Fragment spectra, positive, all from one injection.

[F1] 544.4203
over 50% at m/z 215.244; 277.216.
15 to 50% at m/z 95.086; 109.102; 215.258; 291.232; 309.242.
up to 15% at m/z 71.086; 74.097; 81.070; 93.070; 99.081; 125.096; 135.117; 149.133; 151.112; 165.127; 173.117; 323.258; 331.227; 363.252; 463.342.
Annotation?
C30H58NO7+; most likely C30H54O7 as [M+NH4]+. No structure assigned. Class: Glycerolipids. A better scan would help confirm this. tR 704 s.
Peak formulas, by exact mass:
- 463.342 C28H47O5+ (loss of C2H11NO2)
- 323.258 C20H35O3+
- 309.242 C19H33O3+
- 291.232 C19H31O2+
- 277.216 C18H29O2+
- 173.117 C9H17O3+
- 165.127 C11H17O+
- 151.112 C10H15O+
- 149.133 C11H17+
- 135.117 C10H15+
- 125.096 C8H13O+
- 109.102 C8H13+
- 99.081 C6H11O+
- 95.086 C7H11+
- 93.070 C7H9+
- 81.070 C6H9+
- 71.086 C5H11+

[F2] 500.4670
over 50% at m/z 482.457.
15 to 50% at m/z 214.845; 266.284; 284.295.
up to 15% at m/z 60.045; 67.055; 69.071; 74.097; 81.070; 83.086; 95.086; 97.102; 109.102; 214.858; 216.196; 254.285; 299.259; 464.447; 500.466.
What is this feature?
A weak lead: Cer 30:0;O3, C30H61NO4, [M+H]+. tR 706 s.
Peak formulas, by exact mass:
- 500.466 C30H62NO4+ precursor
- 482.457 C30H60NO3+ (loss of H2O)
- 464.447 C30H58NO2+ (loss of 2 H2O)
- 284.295 C18H38NO+
- 266.284 C18H36N+
- 254.285 C17H36N+
- 216.196 C12H26NO2+
- 109.102 C8H13+
- 97.102 C7H13+
- 95.086 C7H11+
- 83.086 C6H11+
- 81.070 C6H9+
- 67.055 C5H7+
- 60.045 C2H6NO+

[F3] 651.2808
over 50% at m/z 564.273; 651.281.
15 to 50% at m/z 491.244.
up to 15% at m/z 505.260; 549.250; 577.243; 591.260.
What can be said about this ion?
Formula candidates: C36H43O11+ (96% of fragment height); C37H39N4O7+ (91% of fragment height). tR 713 s.

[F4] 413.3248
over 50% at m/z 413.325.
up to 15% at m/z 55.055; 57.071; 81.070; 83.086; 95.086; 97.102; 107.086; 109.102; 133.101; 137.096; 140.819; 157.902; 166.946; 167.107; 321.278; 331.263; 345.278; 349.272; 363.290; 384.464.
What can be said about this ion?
By mass alone: 137.096 C9H13O+, 133.101 C10H13+, 109.102 C8H13+, 107.086 C8H11+, 97.102 C7H13+, 95.086 C7H11+, 83.086 C6H11+, 81.070 C6H9+. tR 701 s.

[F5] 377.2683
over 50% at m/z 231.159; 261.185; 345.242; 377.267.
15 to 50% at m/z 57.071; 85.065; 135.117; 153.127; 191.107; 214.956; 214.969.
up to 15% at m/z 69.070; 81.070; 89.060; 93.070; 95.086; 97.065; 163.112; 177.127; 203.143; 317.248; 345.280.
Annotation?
Mass differences fit CH4O to 345.242, C2H4O2 to 317.248. Formula candidates: C23H37O4+ (75% of fragment height). Under C23H37O4+: fragment formulas: 345.242 C22H33O3+, 317.248 C21H33O2+, 261.185 C17H25O2+, 231.159 C12H23O4+, 203.143 C14H19O+, 191.107 C12H15O2+, 177.127 C12H17O+, 163.112 C11H15O+, 153.127 C10H17O+, 135.117 C10H15+, 97.065 C6H9O+, 95.086 C7H11+, 93.070 C7H9+, 85.065 C5H9O+, 81.070 C6H9+, 69.070 C5H9+, 57.071 C4H9+. tR 699 s.

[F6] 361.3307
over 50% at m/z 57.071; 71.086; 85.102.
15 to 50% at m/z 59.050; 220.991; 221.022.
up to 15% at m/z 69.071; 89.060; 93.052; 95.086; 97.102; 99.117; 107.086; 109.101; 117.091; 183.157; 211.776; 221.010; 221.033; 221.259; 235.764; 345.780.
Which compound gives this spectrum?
[M+H]+ of C21H44O4; a weak lead is 1-[1-(1-dodecoxypropan-2-yloxy)propan-2-yloxy]propan-2-ol, CCCCCCCCCCCCOCC(C)OCC(C)OCC(C)O or something close to it. Class: Organooxygen compounds. tR 714 s.
Peak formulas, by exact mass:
- 117.091 C6H13O2+
- 109.101 C8H13+
- 107.086 C8H11+
- 99.117 C7H15+
- 97.102 C7H13+
- 95.086 C7H11+
- 85.102 C6H13+
- 71.086 C5H11+
- 69.071 C5H9+
- 59.050 C3H7O+
- 57.071 C4H9+
Structure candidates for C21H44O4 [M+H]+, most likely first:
- 1-[1-(1-dodecoxypropan-2-yloxy)propan-2-yloxy]propan-2-ol, CCCCCCCCCCCCOCC(C)OCC(C)OCC(C)O 51%
- 2-[2-(2-dodecoxypropoxy)propoxy]propan-1-ol, CCCCCCCCCCCCOC(C)COC(C)COC(C)CO 8%
- not listed 41%

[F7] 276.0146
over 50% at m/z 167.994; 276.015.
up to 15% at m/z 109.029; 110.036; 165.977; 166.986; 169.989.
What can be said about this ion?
Ion formula probably C13H10NO2S2+. Class: Benzothiazoles. tR 712 s.
Peak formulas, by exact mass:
- 276.015 C13H10NO2S2+ precursor
- 167.994 C7H6NS2+ (loss of C6H4O2)
- 109.029 C6H5O2+ (loss of C7H5NS2)
Structure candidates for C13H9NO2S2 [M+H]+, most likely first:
- 2-(1,3-benzothiazol-2-ylsulfanyl)benzene-1,4-diol, Oc1ccc(O)c(Sc2nc3ccccc3s2)c1 25%
- not listed 75%

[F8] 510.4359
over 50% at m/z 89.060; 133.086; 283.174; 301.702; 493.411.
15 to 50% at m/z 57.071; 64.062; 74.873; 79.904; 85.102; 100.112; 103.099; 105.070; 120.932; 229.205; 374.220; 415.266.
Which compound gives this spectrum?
Ion formula probably C27H60NO7+. tR 715 s.
Peak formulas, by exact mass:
- 493.411 C27H57O7+ (loss of NH3)
- 105.070 C8H9+
- 85.102 C6H13+
- 57.071 C4H9+

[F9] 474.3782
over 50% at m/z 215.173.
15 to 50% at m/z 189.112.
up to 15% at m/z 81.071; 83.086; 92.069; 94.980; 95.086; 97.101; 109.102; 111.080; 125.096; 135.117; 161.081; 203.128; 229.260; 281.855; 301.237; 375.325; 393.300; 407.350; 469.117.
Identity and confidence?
Ion formula probably C26H52NO6+. A better scan would help confirm this. Much of the strong signal is not assigned to this ion. tR 713 s.

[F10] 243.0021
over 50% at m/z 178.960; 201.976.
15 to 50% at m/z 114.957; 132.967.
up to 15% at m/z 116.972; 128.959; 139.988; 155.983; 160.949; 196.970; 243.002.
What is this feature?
Reads as inorganic or metal-containing ion. tR 716 s.

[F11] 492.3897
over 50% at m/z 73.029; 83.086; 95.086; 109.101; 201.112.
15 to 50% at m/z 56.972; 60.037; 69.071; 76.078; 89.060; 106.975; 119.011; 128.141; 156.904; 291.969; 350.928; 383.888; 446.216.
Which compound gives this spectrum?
Ion formula probably C26H54NO7+. Another ion of the same compound would help confirm this. tR 698 s.
Peak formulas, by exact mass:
- 201.112 C10H17O4+
- 109.101 C8H13+
- 95.086 C7H11+
- 83.086 C6H11+
- 73.029 C3H5O2+
- 69.071 C5H9+

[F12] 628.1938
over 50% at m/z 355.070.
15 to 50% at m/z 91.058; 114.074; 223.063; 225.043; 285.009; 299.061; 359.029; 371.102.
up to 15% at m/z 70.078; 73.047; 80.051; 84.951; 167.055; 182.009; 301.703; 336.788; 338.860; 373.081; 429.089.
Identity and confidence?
Reads as siloxane background ion. tR 711 s.

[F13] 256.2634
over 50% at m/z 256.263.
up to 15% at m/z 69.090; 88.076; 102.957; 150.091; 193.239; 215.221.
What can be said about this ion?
Ion formula probably C16H34NO+. A better scan would help confirm this. tR 708 s.

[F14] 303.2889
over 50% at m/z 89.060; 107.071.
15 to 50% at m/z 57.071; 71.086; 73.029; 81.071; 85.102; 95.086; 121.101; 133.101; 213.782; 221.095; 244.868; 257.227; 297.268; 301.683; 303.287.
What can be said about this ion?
[M+H]+ of C18H38O3; a weak lead is 2-(2-tetradecoxyethoxy)ethanol, CCCCCCCCCCCCCCOCCOCCO or something close to it. Class: Organooxygen compounds. tR 698 s.
Peak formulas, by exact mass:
- 303.287 C18H39O3+ precursor
- 121.101 C9H13+ (loss of C9H26O3)
- 107.071 C4H11O3+ (loss of C14H28)
- 95.086 C7H11+
- 85.102 C6H13+
- 81.071 C6H9+
- 73.029 C3H5O2+
- 71.086 C5H11+
- 57.071 C4H9+
Structure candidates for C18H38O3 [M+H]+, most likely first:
- 2-(2-tetradecoxyethoxy)ethanol, CCCCCCCCCCCCCCOCCOCCO 52%
- not listed 48%

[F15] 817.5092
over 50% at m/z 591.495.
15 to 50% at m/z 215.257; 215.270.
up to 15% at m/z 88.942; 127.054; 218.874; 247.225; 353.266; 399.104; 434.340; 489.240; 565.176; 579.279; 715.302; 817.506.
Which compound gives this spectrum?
A weak lead: SQDG 32:0, C41H78O12S, [M+Na]+. A better scan would help confirm this. tR 718 s.
Peak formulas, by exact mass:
- 817.506 C41H78NaO12S+ precursor
- 353.266 C19H38NaO4+

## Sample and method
Source given for the study: environmental samples
Sample metadata: material: algae extract 15% in marine DOM; method: laboratory 8; extract: PPL solid-phase extraction
Data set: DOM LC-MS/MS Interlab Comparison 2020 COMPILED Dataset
